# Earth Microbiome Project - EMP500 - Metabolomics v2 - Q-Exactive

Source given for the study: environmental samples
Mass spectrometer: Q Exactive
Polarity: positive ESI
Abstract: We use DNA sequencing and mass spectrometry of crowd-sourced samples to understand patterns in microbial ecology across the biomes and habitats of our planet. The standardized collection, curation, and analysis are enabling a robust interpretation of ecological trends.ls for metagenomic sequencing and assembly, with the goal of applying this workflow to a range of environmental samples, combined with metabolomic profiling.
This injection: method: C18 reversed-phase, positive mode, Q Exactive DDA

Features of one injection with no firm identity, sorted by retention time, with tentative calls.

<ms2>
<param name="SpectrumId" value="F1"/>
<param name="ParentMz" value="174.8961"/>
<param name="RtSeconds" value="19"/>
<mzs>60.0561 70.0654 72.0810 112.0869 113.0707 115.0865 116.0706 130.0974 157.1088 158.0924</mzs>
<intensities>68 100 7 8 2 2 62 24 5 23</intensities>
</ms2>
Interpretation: No annotation.

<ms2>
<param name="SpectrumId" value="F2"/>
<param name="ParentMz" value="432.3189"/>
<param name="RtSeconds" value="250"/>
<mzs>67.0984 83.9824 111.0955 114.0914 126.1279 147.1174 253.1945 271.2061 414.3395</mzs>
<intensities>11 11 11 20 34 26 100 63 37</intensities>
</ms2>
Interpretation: Tentative composition C27H43O4+. The selected precursor is its M+1 isotope peak.

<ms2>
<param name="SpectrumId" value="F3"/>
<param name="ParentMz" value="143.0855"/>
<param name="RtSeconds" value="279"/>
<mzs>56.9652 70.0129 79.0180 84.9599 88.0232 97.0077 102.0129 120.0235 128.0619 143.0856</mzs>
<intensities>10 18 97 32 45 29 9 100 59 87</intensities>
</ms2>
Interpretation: Tentative composition C11H11+. This spectrum alone may not be enough to confirm it. Some main peaks are unassigned, so the spectrum may be mixed.

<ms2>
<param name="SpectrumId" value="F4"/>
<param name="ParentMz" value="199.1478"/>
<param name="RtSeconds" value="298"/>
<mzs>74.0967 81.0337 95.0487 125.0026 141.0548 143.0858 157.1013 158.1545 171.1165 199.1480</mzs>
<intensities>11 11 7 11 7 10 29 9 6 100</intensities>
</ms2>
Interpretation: Tentative composition C15H19+.

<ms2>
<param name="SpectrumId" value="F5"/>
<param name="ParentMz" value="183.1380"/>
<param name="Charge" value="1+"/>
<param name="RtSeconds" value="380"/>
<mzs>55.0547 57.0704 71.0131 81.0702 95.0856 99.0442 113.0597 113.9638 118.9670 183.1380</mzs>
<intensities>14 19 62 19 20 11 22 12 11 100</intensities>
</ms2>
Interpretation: Likely formula C11H18O2 ([M+H]+, ion C11H19O2+).
Structure candidates for C11H18O2 [M+H]+, most likely first: 2-hexyl-2,3-dihydropyran-4-one, CCCCCCC1CC(=O)C=CO1: 13%; 4-hexyl-3-hydroxycyclopent-2-en-1-one, CCCCCCC1CC(=O)C=C1O: 4%; 2-methyl-2-pentyl-3H-pyran-4-one, CCCCCC1(C)CC(=O)C=CO1: 4%; 3-methyl-2-pentyl-2,3-dihydropyran-4-one, CCCCCC1OC=CC(=O)C1C: 3%; other: 76%
Assigned peaks: 183.1380: precursor; 113.0597: C6H9O2+ (C5H10 lost); 99.0442: C5H7O2+ (C6H12 lost); 95.0856: C7H11+ (C4H8O2 lost); 81.0702: C6H9+; 71.0131: C3H3O2+; 57.0704: C4H9+; 55.0547: C4H7+

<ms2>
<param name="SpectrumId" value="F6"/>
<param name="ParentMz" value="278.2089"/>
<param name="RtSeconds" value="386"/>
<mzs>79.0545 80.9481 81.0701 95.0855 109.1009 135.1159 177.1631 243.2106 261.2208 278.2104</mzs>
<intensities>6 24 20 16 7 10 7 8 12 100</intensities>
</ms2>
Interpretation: Low-mass fragments fit 109.1009 C8H13+, 95.0855 C7H11+, 81.0701 C6H9+.

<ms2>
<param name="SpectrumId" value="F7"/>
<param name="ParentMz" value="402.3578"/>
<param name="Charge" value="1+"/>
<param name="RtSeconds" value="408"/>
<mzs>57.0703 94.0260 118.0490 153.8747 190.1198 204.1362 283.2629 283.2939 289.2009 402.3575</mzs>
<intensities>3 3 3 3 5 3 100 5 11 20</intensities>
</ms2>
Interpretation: The ion is C23H48NO4+. A better scan would help confirm this.
Structure candidates for C23H48NO4 [M]+, most likely first: 2-hexadecanoyloxyethyl-bis(2-hydroxyethyl)-methylazanium, CCCCCCCCCCCCCCCC(=O)OCC[N+](C)(CCO)CCO: 33%; other: 67%
Assigned peaks: 402.3575: precursor; 283.2629: C18H35O2+

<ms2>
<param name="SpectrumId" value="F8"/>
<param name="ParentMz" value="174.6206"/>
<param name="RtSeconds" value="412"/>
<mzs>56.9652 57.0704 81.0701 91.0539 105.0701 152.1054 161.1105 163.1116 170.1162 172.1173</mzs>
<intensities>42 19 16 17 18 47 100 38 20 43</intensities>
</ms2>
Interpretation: Unassigned.
